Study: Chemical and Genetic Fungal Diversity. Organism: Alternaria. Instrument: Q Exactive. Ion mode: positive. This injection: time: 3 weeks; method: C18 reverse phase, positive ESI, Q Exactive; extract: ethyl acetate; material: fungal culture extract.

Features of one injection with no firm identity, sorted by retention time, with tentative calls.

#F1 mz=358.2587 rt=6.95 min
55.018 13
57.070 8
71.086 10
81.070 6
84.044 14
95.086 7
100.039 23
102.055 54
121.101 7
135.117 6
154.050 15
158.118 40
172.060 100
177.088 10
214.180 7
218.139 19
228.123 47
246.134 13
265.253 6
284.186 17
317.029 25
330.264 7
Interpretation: Likely formula C19H35NO5 ([M+H]+, ion C19H36NO5+). Likely class: Carboxylic acids and derivatives. (p = 0.88).
Peaks: 55.018 C3H3O+; 57.070 C4H9+; 71.086 C5H11+; 81.070 C6H9+; 84.044 C4H6NO+; 95.086 C7H11+; 100.039 C4H6NO2+; 102.055 C4H8NO2+; 121.101 C9H13+; 135.117 C10H15+; 154.050 C7H8NO3+; 158.118 C8H16NO2+; 172.060 C7H10NO4+; 214.180 C12H24NO2+; 218.139 C10H20NO4+; 228.123 C11H18NO4+; 246.134 C11H20NO5+; 265.253 C18H33O+ (loss of CH3NO4); 284.186 C15H26NO4+ (loss of C4H10O); 330.264 C18H36NO4+ (loss of CO)

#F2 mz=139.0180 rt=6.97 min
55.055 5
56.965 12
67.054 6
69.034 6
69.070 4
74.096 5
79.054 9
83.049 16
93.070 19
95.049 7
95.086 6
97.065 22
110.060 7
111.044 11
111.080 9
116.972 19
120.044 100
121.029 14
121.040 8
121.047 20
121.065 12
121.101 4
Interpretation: Probably not a sample metabolite as such: calcium adduct ion, CaC4H7N2O+. A better scan would help confirm this. (p = 0.77)

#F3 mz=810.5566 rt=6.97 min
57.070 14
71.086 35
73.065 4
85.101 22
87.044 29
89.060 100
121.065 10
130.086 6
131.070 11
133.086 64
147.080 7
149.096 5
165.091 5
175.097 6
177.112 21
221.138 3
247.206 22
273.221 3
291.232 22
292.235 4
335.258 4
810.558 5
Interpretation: Tentatively CCCCCCCCCc1ccc(OCCOCCOCCOCCOCCOCCOCCOCCOCCOCCOCCOCCOCCO)cc1 or a related isomer (C41H76O14, [M+NH4]+). (p = 0.52).
Peaks: 57.070 C4H9+; 71.086 C5H11+; 85.101 C6H13+; 87.044 C4H7O2+; 89.060 C4H9O2+; 121.065 C8H9O+; 131.070 C6H11O3+; 133.086 C6H13O3+; 147.080 C10H11O+; 149.096 C10H13O+; 165.091 C10H13O2+; 175.097 C8H15O4+; 177.112 C8H17O4+; 247.206 C17H27O+; 291.232 C19H31O2+; 810.558 precursor
Structure candidates for C41H76O14 [M+NH4]+, most likely first: CCCCCCCCCc1ccc(OCCOCCOCCOCCOCCOCCOCCOCCOCCOCCOCCOCCOCCO)cc1: 23%; CCCCCCC(C)(C)c1ccc(OCCOCCOCCOCCOCCOCCOCCOCCOCCOCCOCCOCCOCCO)cc1: 5%; CCC(C)CCC(CC)c1ccc(OCCOCCOCCOCCOCCOCCOCCOCCOCCOCCOCCOCCOCCO)cc1: 5%; CCCCCC(C)(CC)c1ccc(OCCOCCOCCOCCOCCOCCOCCOCCOCCOCCOCCOCCOCCO)cc1: 3%; none of these: 64%

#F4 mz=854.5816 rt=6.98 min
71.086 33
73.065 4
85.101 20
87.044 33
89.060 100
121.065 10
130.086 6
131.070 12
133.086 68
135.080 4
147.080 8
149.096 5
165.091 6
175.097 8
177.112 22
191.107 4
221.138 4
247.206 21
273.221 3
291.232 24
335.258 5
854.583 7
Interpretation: Tentatively CCCCCCCCCc1ccc(OCCOCCOCCOCCOCCOCCOCCOCCOCCOCCOCCOCCOCCOCCO)cc1 or a related isomer (C43H80O15, [M+NH4]+). Likely class: Phenol ethers. (p = 0.52).
Peaks: 71.086 C5H11+; 85.101 C6H13+; 87.044 C4H7O2+; 89.060 C4H9O2+; 121.065 C8H9O+; 131.070 C6H11O3+; 133.086 C6H13O3+; 147.080 C10H11O+; 149.096 C10H13O+; 165.091 C10H13O2+; 175.097 C8H15O4+; 177.112 C8H17O4+; 247.206 C17H27O+; 291.232 C19H31O2+; 335.258 C21H35O3+; 854.583 precursor
Structure candidates for C43H80O15 [M+NH4]+, most likely first: CCCCCCCCCc1ccc(OCCOCCOCCOCCOCCOCCOCCOCCOCCOCCOCCOCCOCCOCCO)cc1: 33%; CCC(C)CCC(CC)c1ccc(OCCOCCOCCOCCOCCOCCOCCOCCOCCOCCOCCOCCOCCOCCO)cc1: 6%; CCCCCCC(C)(C)c1ccc(OCCOCCOCCOCCOCCOCCOCCOCCOCCOCCOCCOCCOCCOCCO)cc1: 4%; none of these: 57%

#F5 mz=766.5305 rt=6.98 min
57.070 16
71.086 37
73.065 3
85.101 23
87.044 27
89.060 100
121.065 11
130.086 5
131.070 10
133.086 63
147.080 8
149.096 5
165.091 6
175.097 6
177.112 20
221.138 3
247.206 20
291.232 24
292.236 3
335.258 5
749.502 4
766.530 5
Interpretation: Tentatively CCCCCCCCCc1ccc(OCCOCCOCCOCCOCCOCCOCCOCCOCCOCCOCCOCCO)cc1 or a related isomer (C39H72O13, [M+NH4]+). (p = 0.52).
Peaks: 57.070 C4H9+; 71.086 C5H11+; 85.101 C6H13+; 87.044 C4H7O2+; 89.060 C4H9O2+; 121.065 C8H9O+; 131.070 C6H11O3+; 133.086 C6H13O3+; 147.080 C10H11O+; 149.096 C10H13O+; 165.091 C10H13O2+; 175.097 C8H15O4+; 177.112 C8H17O4+; 247.206 C17H27O+; 291.232 C19H31O2+; 335.258 C21H35O3+; 766.530 precursor
Structure candidates for C39H72O13 [M+NH4]+, most likely first: CCCCCCCCCc1ccc(OCCOCCOCCOCCOCCOCCOCCOCCOCCOCCOCCOCCO)cc1: 33%; CCCCCCC(C)(C)c1ccc(OCCOCCOCCOCCOCCOCCOCCOCCOCCOCCOCCOCCO)cc1: 4%; none of these: 63%

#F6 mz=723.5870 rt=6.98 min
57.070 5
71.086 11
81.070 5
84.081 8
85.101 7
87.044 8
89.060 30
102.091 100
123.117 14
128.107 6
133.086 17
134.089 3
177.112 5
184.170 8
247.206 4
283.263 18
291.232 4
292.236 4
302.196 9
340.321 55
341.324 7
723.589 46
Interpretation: Ion formula probably C42H79N2O7+. A better scan would help confirm this. (p = 0.75).
Peaks: 57.070 C4H9+; 71.086 C5H11+; 81.070 C6H9+; 84.081 C5H10N+; 85.101 C6H13+; 87.044 C4H7O2+; 102.091 C5H12NO+; 123.117 C9H15+; 128.107 C7H14NO+; 184.170 C11H22NO+; 247.206 C17H27O+; 283.263 C18H35O2+; 291.232 C19H31O2+; 302.196 C15H28NO5+; 340.321 C21H42NO2+; 723.589 precursor

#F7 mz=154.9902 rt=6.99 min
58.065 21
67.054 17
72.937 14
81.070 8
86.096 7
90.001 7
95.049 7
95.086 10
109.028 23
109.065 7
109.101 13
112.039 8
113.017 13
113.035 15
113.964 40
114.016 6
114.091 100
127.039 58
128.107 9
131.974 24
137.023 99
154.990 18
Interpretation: Probably not a sample metabolite as such: iron adduct ion, FeC4H7N2O+. A better scan would help confirm this. (p = 0.91)

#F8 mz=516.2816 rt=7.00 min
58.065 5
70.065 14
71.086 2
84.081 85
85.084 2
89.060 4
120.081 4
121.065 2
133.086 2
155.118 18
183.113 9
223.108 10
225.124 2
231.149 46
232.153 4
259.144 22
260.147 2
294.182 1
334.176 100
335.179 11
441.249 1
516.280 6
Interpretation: Likely formula C26H37N5O6 ([M+H]+, ion C26H38N5O6+). (p = 0.89).
Peaks: 58.065 C3H8N+; 70.065 C4H8N+; 84.081 C5H10N+; 120.081 C8H10N+; 155.118 C8H15N2O+; 183.113 C9H15N2O2+; 223.108 C11H15N2O3+; 231.149 C14H19N2O+; 259.144 C15H19N2O2+; 334.176 C17H24N3O4+; 516.280 precursor

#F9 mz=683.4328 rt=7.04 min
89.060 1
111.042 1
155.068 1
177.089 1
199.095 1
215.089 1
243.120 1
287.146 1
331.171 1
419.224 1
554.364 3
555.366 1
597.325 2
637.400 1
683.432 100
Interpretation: The ion is C35H64NaO11+. This ion alone may not settle the call. (p = 0.95).
Peaks: 89.060 C4H9O2+; 111.042 C4H8NaO2+; 155.068 C6H12NaO3+; 177.089 C9H14NaO2+; 199.095 C8H16NaO4+; 215.089 C8H16NaO5+; 243.120 C10H20NaO5+; 287.146 C12H24NaO6+; 419.224 C18H36NaO9+; 597.325 C29H50NaO11+ (loss of C6H14); 683.432 precursor

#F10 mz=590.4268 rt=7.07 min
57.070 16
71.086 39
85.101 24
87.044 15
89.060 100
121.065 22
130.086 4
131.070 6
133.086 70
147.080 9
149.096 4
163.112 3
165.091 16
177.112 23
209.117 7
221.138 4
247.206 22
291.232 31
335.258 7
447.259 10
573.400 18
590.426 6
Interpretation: Tentatively CCCCCCCCCc1ccc(OCCOCCOCCOCCOCCOCCOCCOCCO)cc1 or a related isomer (C31H56O9, [M+NH4]+). Likely class: Phenol ethers. (p = 0.52).
Peaks: 57.070 C4H9+; 71.086 C5H11+; 85.101 C6H13+; 87.044 C4H7O2+; 121.065 C8H9O+; 131.070 C6H11O3+; 147.080 C10H11O+; 149.096 C10H13O+; 165.091 C10H13O2+; 209.117 C12H17O3+; 247.206 C17H27O+; 291.232 C19H31O2+; 447.259 C22H39O9+; 573.400 C31H57O9+ (loss of NH3); 590.426 precursor
Structure candidates for C31H56O9 [M+NH4]+, most likely first: CCCCCCCCCc1ccc(OCCOCCOCCOCCOCCOCCOCCOCCO)cc1: 30%; CCCCCCC(C)(C)c1ccc(OCCOCCOCCOCCOCCOCCOCCOCCO)cc1: 20%; none of these: 50%

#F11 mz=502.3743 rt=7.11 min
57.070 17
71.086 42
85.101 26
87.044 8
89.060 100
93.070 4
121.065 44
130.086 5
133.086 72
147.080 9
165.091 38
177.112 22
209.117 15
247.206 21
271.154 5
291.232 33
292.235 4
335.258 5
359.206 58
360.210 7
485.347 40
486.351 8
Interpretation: Tentatively CCCCCCCCCc1ccc(OCCOCCOCCOCCOCCOCCO)cc1 or a related isomer (C27H48O7, [M+NH4]+). Likely class: Benzene and substituted derivatives. (p = 0.51).
Peaks: 57.070 C4H9+; 71.086 C5H11+; 85.101 C6H13+; 87.044 C4H7O2+; 93.070 C7H9+; 121.065 C8H9O+; 147.080 C10H11O+; 165.091 C10H13O2+; 209.117 C12H17O3+; 247.206 C17H27O+; 271.154 C14H23O5+; 359.206 C18H31O7+; 485.347 C27H49O7+ (loss of NH3)
Structure candidates for C27H48O7 [M+NH4]+, most likely first: CCCCCCC(C)(C)c1ccc(OCCOCCOCCOCCOCCOCCO)cc1: 21%; CCCCCCCCCc1ccc(OCCOCCOCCOCCOCCOCCO)cc1: 14%; none of these: 65%

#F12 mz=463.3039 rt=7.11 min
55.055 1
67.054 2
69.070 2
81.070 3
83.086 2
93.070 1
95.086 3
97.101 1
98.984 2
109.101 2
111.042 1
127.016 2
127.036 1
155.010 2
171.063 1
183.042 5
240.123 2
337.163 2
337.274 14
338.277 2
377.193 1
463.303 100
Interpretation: Low-mass fragments fit 109.101 C8H13+, 97.101 C7H13+, 95.086 C7H11+, 93.070 C7H9+, 83.086 C6H11+, 81.070 C6H9+, 69.070 C5H9+, 67.054 C5H7+, 55.055 C4H7+.

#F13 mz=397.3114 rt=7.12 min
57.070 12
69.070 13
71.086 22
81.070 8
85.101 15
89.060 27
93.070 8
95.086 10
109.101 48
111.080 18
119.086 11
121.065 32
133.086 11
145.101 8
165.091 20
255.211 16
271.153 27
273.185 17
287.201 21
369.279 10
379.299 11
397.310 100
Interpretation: Low-mass fragments fit 145.101 C11H13+, 133.086 C6H13O3+, 121.065 C8H9O+, 119.086 C9H11+, 111.080 C7H11O+, 109.101 C8H13+, 95.086 C7H11+, 93.070 C7H9+, 89.060 C4H9O2+, 85.101 C6H13+, 81.070 C6H9+, 71.086 C5H11+, 69.070 C5H9+, 57.070 C4H9+. Often a marker: 133.086 (polyethylene glycol unit), 89.060 (polyethylene glycol unit); isomers are possible.

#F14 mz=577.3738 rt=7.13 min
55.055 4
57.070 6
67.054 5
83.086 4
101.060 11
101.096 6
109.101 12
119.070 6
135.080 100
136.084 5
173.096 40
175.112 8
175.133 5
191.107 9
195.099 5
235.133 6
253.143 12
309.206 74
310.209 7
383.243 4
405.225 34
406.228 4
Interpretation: Likely formula C33H52O8 ([M+H]+, ion C33H53O8+). (p = 0.79).
Peaks: 55.055 C4H7+; 57.070 C4H9+; 67.054 C5H7+; 101.060 C5H9O2+; 101.096 C6H13O+; 109.101 C8H13+; 119.070 C5H11O3+; 135.080 C9H11O+; 173.096 C12H13O+; 175.112 C12H15O+; 175.133 C9H19O3+; 191.107 C12H15O2+; 235.133 C14H19O3+; 253.143 C14H21O4+; 309.206 C18H29O4+; 383.243 C21H35O6+
Structure candidates for C33H52O8 [M+H]+, most likely first: CCCCOCCOCC(O)COc1ccc(C(C)(C)c2ccc(OCC(O)COCCOCCCC)cc2)cc1 (in silico): 17%; none of these: 83%

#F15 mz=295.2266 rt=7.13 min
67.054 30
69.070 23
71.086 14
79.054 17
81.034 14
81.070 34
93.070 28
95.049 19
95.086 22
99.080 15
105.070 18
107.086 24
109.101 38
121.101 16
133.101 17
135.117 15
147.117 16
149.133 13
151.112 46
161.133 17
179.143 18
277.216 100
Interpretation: A weak lead: FA 18:3;O, C18H30O3, [M+H]+. (p = 0.56).
Peaks: 67.054 C5H7+; 69.070 C5H9+; 71.086 C5H11+; 79.054 C6H7+; 81.034 C5H5O+; 81.070 C6H9+; 93.070 C7H9+; 95.049 C6H7O+; 95.086 C7H11+; 99.080 C6H11O+; 105.070 C8H9+; 107.086 C8H11+; 109.101 C8H13+; 121.101 C9H13+; 133.101 C10H13+; 135.117 C10H15+; 147.117 C11H15+; 149.133 C11H17+; 151.112 C10H15O+; 161.133 C12H17+; 179.143 C12H19O+; 277.216 C18H29O2+ (loss of H2O)

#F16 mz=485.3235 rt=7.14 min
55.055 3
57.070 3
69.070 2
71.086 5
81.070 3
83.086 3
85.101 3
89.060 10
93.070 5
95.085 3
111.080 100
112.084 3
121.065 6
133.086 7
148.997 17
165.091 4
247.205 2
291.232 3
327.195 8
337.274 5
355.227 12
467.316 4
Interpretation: Ion formula probably C28H46NaO5+. This ion alone may not settle the call. (p = 0.68).
Peaks: 71.086 C5H11+; 93.070 C7H9+; 111.080 C7H11O+; 121.065 C8H9O+; 165.091 C10H13O2+; 337.274 C21H37O3+

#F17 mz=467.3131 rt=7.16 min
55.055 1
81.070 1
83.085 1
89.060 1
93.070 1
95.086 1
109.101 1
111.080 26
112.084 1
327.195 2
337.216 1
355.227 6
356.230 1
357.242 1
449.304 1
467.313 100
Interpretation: Ion formula probably C28H44NaO4+. (p = 0.70).
Peaks: 83.085 C6H11+; 93.070 C7H9+; 111.080 C7H11O+; 327.195 C21H27O3+; 355.227 C23H31O3+; 449.304 C28H42NaO3+ (loss of H2O); 467.313 precursor

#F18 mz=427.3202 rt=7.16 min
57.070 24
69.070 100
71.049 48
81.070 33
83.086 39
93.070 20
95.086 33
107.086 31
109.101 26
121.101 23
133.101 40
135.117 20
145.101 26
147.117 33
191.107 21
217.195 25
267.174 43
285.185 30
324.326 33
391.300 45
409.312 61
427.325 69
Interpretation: Mass differences fit 2 H2O to 391.300. Low-mass fragments fit 147.117 C11H15+, 145.101 C11H13+, 135.117 C10H15+, 133.101 C10H13+, 121.101 C9H13+, 109.101 C8H13+, 107.086 C8H11+, 95.086 C7H11+, 93.070 C7H9+, 83.086 C6H11+, 81.070 C6H9+, 71.049 C4H7O+, 69.070 C5H9+, 57.070 C4H9+.

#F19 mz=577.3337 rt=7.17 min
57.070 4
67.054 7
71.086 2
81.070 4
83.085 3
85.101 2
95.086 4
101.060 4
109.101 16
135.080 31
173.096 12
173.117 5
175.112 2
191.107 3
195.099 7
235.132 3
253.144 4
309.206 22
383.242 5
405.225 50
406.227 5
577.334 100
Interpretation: Likely formula C30H50O9 ([M+Na]+, ion C30H50NaO9+). (p = 0.81).
Peaks: 57.070 C4H9+; 67.054 C5H7+; 71.086 C5H11+; 81.070 C6H9+; 83.085 C6H11+; 85.101 C6H13+; 95.086 C7H11+; 101.060 C5H9O2+; 109.101 C8H13+; 135.080 C9H11O+; 173.096 C12H13O+; 173.117 C9H17O3+; 175.112 C12H15O+; 191.107 C12H15O2+; 195.099 C9H16NaO3+; 235.132 C14H19O3+; 253.144 C14H21O4+; 309.206 C18H29O4+; 383.242 C21H35O6+; 405.225 C21H34NaO6+; 577.334 precursor

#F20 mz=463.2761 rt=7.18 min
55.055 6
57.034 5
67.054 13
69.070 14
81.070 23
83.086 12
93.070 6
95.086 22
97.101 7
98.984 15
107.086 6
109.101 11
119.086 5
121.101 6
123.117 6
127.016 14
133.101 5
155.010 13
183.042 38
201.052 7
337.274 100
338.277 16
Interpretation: Low-mass fragments fit 133.101 C10H13+, 123.117 C9H15+, 121.101 C9H13+, 109.101 C8H13+, 107.086 C8H11+, 97.101 C7H13+, 95.086 C7H11+, 93.070 C7H9+, 83.086 C6H11+, 81.070 C6H9+, 69.070 C5H9+, 67.054 C5H7+, 57.034 C3H5O+, 55.055 C4H7+.

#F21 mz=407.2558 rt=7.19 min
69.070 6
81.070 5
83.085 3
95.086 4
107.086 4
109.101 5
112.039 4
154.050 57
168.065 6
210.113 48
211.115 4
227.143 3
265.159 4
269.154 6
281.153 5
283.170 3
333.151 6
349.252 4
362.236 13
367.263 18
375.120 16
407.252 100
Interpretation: Low-mass fragments fit 168.065 C8H10NO3+, 154.050 C7H8NO3+, 112.039 C5H6NO2+, 109.101 C8H13+, 107.086 C8H11+, 95.086 C7H11+, 83.085 C6H11+, 81.070 C6H9+, 69.070 C5H9+.

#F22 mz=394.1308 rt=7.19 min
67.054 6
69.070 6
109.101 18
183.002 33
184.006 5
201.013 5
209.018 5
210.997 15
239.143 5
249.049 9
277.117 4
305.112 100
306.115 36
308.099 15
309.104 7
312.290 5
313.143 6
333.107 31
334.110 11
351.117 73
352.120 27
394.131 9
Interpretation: Low-mass fragments fit 109.101 C8H13+, 69.070 C5H9+, 67.054 C5H7+.
